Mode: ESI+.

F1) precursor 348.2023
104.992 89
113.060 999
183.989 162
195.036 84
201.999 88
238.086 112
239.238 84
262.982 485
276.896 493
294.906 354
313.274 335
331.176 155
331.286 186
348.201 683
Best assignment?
Tentatively Tetraethylene glycol dimethacrylate, C=C(C)C(=O)OCCOCCOCCOCCOC(=O)C(=C)C or a related isomer (C16H26O7, [M+NH4]+). Eluted at 13.1 min.

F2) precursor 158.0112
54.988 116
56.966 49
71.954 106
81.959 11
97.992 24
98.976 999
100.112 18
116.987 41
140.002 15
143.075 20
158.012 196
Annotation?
Reads as inorganic or metal-containing ion. (p = 0.80). Eluted at 13.6 min.

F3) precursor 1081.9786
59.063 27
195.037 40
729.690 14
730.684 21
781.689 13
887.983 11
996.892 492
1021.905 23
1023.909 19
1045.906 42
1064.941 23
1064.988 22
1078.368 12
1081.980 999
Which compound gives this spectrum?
Tentative composition C69H129N2O6+. This ion alone may not settle the call. (p = 0.74). Eluted at 11.9 min.
Assigned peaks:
  1081.980: C69H129N2O6+ precursor
  996.892: C64H118NO6+ (C5H11N lost)

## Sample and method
Organism or sample type: Homo sapiens
Sample: material: cultured liver cells; method: positive mode QTOF; strain: Huh-7
Dataset: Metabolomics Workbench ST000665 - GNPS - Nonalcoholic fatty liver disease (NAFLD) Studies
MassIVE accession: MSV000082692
